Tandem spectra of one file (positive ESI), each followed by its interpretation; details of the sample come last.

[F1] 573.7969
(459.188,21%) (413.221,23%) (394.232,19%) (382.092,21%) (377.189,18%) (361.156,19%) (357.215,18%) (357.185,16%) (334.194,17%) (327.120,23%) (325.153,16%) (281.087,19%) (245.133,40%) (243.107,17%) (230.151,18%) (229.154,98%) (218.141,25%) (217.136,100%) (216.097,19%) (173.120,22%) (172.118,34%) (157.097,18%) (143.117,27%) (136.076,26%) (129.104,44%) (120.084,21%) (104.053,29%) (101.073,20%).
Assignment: Fragments with one fitting formula: 129.104 C6H13N2O+, 101.073 C4H9N2O+. Eluted at 3.4 min.

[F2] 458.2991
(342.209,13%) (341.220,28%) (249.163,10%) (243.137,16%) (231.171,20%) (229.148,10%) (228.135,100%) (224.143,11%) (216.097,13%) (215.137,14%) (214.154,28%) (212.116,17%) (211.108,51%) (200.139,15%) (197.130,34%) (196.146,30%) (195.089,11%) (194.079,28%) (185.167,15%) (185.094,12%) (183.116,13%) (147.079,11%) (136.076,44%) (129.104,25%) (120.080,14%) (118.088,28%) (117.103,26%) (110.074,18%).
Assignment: Tentative composition C21H40N5O6+. This spectrum alone may not be enough to confirm it. Eluted at 3.5 min.
Peaks: 341.220 C16H29N4O4+; 243.137 C16H19O2+; 231.171 C11H23N2O3+; 228.135 C10H18N3O3+; 224.143 C16H18N+; 216.097 C8H14N3O4+; 214.154 C10H20N3O2+; 211.108 C10H15N2O3+; 200.139 C9H18N3O2+; 197.130 C10H17N2O2+; 185.167 C10H21N2O+; 183.116 C14H15+; 136.076 C8H10NO+; 129.104 C6H13N2O+; 120.080 C8H10N+; 117.103 C5H13N2O+

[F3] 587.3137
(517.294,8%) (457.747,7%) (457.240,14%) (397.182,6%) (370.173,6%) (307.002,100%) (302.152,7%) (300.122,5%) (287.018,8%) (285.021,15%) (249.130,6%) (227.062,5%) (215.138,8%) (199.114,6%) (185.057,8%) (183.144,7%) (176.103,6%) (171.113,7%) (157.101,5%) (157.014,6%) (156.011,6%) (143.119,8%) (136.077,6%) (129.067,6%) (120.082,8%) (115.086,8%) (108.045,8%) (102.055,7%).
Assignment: Fragments with one fitting formula: 115.086 C5H11N2O+, 102.055 C4H8NO2+. Eluted at 3.6 min.

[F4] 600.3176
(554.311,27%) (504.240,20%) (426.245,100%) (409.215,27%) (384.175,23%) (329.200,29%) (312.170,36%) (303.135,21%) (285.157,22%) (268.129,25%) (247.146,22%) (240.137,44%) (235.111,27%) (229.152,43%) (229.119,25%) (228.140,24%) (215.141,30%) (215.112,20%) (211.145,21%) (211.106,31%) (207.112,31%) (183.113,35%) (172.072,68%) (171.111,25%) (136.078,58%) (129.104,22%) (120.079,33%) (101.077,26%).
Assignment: Neutral losses: CH2O2 to 554.311. Fragments with one fitting formula: 129.104 C6H13N2O+. Eluted at 4.0 min.

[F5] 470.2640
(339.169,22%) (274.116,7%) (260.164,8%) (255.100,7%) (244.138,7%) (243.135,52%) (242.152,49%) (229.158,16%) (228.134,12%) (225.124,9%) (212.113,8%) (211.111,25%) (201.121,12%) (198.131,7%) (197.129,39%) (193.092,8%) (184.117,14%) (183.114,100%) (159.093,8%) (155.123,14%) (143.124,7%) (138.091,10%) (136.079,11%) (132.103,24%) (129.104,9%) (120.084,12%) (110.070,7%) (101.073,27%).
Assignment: Ion C21H36N5O7+, likely [M+H]+ of C21H35N5O7; structure open. Eluted at 4.0 min.
Peaks: 274.116 C9H16N5O5+; 260.164 C16H22NO2+; 243.135 C11H19N2O4+; 229.158 C16H21O+; 228.134 C10H18N3O3+; 225.124 C11H17N2O3+; 211.111 C15H15O+; 197.129 C10H17N2O2+; 193.092 C5H13N4O4+; 183.114 C9H15N2O2+; 159.093 C10H11N2+; 138.091 C8H12NO+; 132.103 C6H14NO2+; 110.070 C5H8N3+; 101.073 C4H9N2O+
Candidates for C21H35N5O7 [M+H]+, with the chance of each: CC(C)CC(NC(=O)C(CCC(N)=O)NC(=O)C(NC(=O)C1CCC(=O)N1)C(C)C)C(=O)O (in silico) (0.08); CCC(C)C(NC(=O)C(CCC(N)=O)NC(=O)C(NC(=O)C1CCC(=O)N1)C(C)C)C(=O)O (in silico) (0.07); none of these (0.85)

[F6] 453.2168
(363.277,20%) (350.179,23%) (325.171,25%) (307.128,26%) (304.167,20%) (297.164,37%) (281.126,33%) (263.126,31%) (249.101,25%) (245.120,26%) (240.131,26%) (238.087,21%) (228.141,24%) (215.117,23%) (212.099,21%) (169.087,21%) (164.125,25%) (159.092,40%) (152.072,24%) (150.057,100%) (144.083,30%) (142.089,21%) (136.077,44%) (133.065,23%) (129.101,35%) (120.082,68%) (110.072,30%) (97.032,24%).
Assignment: Tentative composition C24H29N4O5+. A better scan would help confirm this. Eluted at 4.2 min.
Peaks: 350.179 C22H24NO3+; 325.171 C23H21N2+; 307.128 C15H19N2O5+; 263.126 C15H19O4+; 238.087 C15H12NO2+; 228.141 C15H18NO+; 215.117 C13H15N2O+; 169.087 C9H13O3+; 159.092 C10H11N2+; 152.072 C8H10NO2+; 150.057 C8H8NO2+; 144.083 C10H10N+; 136.077 C8H10NO+; 133.065 C9H9O+; 129.101 C6H13N2O+; 120.082 C8H10N+; 110.072 C5H8N3+

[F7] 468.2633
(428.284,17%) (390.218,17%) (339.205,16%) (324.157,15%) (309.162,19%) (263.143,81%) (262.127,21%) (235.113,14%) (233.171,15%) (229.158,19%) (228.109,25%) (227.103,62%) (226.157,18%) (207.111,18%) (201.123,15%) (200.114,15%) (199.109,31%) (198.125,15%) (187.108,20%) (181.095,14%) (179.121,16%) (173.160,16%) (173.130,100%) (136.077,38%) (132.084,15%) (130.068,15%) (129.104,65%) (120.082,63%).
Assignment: Neutral losses: C6H6 to 390.218. Fragments with one fitting formula: 129.104 C6H13N2O+. Eluted at 4.2 min.

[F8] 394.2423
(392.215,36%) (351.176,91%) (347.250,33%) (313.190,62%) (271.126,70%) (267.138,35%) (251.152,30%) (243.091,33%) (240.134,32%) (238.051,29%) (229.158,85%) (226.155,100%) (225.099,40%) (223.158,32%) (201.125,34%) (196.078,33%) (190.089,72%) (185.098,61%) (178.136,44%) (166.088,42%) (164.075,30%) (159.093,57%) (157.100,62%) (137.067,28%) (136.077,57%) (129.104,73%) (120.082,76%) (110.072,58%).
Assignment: Unassigned. Eluted at 4.3 min.

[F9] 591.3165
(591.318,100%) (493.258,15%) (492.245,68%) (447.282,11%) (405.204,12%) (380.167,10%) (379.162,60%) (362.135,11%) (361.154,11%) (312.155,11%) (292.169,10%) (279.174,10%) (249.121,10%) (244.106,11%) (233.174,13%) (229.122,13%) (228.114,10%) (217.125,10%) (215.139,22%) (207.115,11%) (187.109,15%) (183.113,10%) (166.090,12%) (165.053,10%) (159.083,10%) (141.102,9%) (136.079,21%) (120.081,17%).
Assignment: Tentative composition C26H44N6NaO8+. This ion alone may not settle the call. Eluted at 4.5 min.
Peaks: 591.318 C26H44N6NaO8+ (precursor); 361.154 C17H21N4O5+; 228.114 C13H14N3O+; 217.125 C6H18N4NaO3+; 141.102 C7H13N2O+; 120.081 C8H10N+

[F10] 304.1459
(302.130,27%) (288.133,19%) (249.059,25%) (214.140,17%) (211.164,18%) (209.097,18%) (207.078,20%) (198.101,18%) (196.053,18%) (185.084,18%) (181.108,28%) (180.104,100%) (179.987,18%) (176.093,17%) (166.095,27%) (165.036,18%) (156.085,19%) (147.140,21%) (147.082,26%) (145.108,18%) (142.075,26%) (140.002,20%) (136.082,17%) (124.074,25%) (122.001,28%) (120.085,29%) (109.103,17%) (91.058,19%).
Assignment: Fragments with one fitting formula: 109.103 C8H13+. Eluted at 4.5 min.

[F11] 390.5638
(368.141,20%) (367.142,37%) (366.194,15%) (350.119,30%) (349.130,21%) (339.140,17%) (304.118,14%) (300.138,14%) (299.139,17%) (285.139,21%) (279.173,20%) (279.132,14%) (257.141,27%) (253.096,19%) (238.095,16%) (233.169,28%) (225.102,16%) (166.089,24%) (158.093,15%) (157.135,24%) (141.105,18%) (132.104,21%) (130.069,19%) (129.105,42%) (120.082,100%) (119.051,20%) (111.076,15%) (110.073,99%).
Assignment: Fragments with one fitting formula: 157.135 C8H17N2O+, 132.104 C6H14NO2+. Eluted at 4.5 min.

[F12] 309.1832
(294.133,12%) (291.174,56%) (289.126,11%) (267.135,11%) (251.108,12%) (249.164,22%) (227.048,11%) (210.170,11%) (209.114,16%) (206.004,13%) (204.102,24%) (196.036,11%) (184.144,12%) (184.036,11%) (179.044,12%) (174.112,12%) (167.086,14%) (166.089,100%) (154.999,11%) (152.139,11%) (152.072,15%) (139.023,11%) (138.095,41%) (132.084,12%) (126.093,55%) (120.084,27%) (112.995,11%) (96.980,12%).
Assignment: Tentative composition C16H25N2O4+. A better scan would help confirm this. Some main peaks are unassigned, so the spectrum may be mixed. Eluted at 4.5 min.

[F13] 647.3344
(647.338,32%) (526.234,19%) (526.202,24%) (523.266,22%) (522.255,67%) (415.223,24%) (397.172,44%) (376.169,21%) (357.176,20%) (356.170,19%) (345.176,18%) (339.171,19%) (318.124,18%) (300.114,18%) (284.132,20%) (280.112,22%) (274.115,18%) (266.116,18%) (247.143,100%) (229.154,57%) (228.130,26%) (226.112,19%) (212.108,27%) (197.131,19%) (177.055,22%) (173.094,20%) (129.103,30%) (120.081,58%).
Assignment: Ion C34H48N4NaO7+, likely [M+Na]+ of C34H48N4O7; structure open. This ion alone may not settle the call. Eluted at 5.4 min.
Peaks: 647.338 C34H48N4NaO7+ (precursor); 274.115 C12H17N3NaO3+; 228.130 C8H19N3NaO3+; 212.108 C14H14NO+; 177.055 C10H9O3+; 129.103 C6H13N2O+; 120.081 C8H10N+

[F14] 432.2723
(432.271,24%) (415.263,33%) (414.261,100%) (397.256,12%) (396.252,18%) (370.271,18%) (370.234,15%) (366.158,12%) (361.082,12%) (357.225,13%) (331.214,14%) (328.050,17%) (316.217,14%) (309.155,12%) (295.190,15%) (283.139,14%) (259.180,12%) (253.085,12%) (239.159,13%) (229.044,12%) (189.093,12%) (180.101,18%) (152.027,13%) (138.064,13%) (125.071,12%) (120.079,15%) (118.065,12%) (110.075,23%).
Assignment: Neutral losses: H2O to 414.261, 2 H2O to 396.252. Ranked ion formulas (unconfirmed): C20H38N3O7+ (85% of fragment height). Eluted at 5.8 min.

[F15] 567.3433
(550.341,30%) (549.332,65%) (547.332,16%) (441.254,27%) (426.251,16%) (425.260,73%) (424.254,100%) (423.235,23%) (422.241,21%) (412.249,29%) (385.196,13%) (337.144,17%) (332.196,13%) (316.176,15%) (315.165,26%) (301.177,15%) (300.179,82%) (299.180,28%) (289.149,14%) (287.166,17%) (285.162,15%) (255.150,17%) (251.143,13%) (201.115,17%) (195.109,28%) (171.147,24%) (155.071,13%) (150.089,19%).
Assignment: Neutral losses: H2O to 549.332. Ranked ion formulas (unconfirmed): C33H47N2O6+ (92% of fragment height). The first would be C33H46N2O6 as [M+H]+. Assuming C33H47N2O6+: fragment formulas: 549.332 C33H45N2O5+, 423.235 C30H31O2+, 412.249 C25H34NO4+, 337.144 C21H21O4+, 316.176 C15H26NO6+, 300.179 C15H26NO5+, 299.180 C23H23+, 287.166 C18H23O3+, 255.150 C16H19N2O+, 251.143 C18H19O+, 155.071 C8H11O3+. Eluted at 5.9 min.

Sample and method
Organism or sample type: Homo sapiens
Mass spectrometer: maXis
Study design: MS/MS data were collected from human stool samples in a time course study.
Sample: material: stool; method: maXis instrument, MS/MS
Dataset: Human Stool Study from Human Stool
Accession: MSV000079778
